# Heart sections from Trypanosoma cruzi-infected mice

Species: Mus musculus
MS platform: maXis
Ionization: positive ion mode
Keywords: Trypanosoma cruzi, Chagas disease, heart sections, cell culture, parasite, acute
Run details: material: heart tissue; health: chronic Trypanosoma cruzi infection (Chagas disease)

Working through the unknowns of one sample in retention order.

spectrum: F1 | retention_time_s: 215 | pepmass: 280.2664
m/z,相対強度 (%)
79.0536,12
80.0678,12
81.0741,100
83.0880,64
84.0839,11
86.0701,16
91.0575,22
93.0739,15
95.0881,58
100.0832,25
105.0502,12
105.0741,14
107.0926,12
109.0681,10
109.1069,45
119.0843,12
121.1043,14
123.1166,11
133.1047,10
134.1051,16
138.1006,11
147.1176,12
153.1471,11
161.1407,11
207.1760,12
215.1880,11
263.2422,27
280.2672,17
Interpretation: Ion formula C18H34NO+; adduct and structure open. This scan alone may not settle the call. Some main peaks are unassigned, so the spectrum may be mixed.

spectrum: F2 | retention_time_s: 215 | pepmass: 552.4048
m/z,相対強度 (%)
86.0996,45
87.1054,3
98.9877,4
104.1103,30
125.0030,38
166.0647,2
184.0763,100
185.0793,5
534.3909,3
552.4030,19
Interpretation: Ion C28H59NO7P+, likely [M+H]+ of C28H58NO7P; structure open. Likely class: Glycerophospholipids. (p = 0.97)

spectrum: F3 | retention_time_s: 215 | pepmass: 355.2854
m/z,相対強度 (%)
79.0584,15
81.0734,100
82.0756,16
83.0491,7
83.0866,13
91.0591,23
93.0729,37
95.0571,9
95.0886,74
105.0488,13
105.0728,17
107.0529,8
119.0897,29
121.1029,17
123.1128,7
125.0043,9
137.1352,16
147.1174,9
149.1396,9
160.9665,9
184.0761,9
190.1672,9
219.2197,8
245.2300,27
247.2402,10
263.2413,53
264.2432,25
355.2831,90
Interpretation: Ion formula C21H39O4+; adduct and structure open. Some main peaks are unassigned, so the spectrum may be mixed.

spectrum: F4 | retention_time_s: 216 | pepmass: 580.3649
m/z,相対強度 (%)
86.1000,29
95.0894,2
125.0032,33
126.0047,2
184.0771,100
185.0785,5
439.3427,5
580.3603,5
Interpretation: Ion formula probably C28H55NO9P+. This scan alone may not settle the call. (p = 0.79).
Assigned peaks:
  m/z 439.3427 C26H47O5+
  m/z 580.3603 C28H55NO9P+ precursor

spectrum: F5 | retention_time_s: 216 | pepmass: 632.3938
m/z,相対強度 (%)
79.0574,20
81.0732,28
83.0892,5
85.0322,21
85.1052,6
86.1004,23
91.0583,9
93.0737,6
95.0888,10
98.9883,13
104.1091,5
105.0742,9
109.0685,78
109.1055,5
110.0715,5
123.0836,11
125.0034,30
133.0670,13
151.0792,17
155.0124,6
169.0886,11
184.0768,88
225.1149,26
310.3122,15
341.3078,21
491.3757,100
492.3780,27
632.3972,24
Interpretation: Ion formula probably C32H59NO9P+. Likely class: Glycerophospholipids. (p = 0.76).
Assigned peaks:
  m/z 310.3122 C20H40NO+
  m/z 491.3757 C30H51O5+
  m/z 632.3972 C32H59NO9P+ precursor

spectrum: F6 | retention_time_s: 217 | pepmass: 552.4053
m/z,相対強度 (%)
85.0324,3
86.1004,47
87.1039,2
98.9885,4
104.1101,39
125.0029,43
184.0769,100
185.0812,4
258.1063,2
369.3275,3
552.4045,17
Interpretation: Ion C28H59NO7P+, likely [M+H]+ of C28H58NO7P; structure open. Likely class: Glycerophospholipids. (p = 0.96)

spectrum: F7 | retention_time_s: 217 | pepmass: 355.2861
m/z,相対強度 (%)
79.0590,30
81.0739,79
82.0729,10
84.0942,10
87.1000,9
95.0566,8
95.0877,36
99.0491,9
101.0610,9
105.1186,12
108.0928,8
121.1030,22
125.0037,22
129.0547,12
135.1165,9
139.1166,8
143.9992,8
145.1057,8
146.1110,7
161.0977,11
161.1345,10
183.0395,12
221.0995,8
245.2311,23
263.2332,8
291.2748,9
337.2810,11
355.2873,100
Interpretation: Ion formula probably C21H39O4+. Some main peaks are unassigned, so the spectrum may be mixed.

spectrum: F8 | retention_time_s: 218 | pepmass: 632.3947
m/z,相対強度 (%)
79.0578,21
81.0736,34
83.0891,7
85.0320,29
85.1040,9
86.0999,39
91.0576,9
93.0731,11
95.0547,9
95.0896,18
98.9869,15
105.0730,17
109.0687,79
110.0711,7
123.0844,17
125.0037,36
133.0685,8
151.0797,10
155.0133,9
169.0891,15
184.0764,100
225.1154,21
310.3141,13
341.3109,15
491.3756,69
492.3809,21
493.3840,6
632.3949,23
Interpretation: Ion formula C32H59NO9P+; adduct and structure open. This scan alone may not settle the call.

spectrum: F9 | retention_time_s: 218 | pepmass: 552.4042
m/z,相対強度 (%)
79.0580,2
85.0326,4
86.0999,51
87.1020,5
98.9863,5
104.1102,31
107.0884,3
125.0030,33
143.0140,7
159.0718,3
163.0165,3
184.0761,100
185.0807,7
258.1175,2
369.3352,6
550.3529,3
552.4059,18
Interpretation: Ion C28H59NO7P+, likely [M+H]+ of C28H58NO7P; structure open. Likely class: Glycerophospholipids. (p = 0.93).
Assigned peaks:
  m/z 369.3352 C23H45O3+
  m/z 552.4059 C28H59NO7P+ precursor

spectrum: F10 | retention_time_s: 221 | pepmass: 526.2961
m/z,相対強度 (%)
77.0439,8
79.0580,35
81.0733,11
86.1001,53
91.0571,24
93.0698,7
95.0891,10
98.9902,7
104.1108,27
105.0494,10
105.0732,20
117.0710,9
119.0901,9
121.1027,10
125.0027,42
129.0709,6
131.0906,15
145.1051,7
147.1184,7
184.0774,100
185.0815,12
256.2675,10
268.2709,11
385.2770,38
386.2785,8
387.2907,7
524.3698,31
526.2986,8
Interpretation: Ion formula probably C27H45NO7P+. This scan alone may not settle the call. Some main peaks are unassigned, so the spectrum may be mixed.

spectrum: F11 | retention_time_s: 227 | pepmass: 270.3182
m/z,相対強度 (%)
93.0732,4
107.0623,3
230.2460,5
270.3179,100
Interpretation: Ion formula probably C18H40N+. This scan alone may not settle the call.

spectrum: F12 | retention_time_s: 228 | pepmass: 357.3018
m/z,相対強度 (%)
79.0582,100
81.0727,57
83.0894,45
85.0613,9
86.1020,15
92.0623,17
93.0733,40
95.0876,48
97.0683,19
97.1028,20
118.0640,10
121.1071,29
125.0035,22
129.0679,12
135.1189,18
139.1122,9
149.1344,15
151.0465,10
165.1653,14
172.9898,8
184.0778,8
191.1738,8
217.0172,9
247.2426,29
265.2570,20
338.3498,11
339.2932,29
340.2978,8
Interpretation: Ion formula C21H41O4+; adduct and structure open. This scan alone may not settle the call. Some main peaks are unassigned, so the spectrum may be mixed.

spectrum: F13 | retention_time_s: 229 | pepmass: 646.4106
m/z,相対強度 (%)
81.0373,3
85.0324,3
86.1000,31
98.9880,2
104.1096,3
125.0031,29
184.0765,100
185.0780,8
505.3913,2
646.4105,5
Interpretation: Ion formula probably C33H61NO9P+.

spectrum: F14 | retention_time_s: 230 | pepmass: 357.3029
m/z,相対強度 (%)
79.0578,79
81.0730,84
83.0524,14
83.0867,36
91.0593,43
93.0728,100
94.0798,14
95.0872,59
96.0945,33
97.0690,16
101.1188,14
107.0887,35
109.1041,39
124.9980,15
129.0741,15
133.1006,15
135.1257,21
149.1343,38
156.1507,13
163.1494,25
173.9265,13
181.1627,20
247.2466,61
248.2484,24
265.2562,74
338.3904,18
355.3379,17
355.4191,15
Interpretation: Ion formula probably C21H41O4+. Some main peaks are unassigned, so the spectrum may be mixed.

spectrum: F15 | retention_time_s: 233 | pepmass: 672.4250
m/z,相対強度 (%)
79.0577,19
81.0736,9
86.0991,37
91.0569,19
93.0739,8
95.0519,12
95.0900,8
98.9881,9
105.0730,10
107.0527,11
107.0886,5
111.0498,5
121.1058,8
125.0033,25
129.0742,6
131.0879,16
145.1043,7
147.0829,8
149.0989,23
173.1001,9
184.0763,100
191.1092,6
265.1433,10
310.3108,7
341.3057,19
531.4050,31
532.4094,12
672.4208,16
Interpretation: Ion formula probably C35H63NO9P+. Likely class: Glycerophospholipids. (p = 0.76).
Assigned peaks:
  m/z 265.1433 C15H21O4+
  m/z 310.3108 C20H40NO+
  m/z 341.3057 C21H41O3+
  m/z 531.4050 C33H55O5+
  m/z 672.4208 C35H63NO9P+ precursor
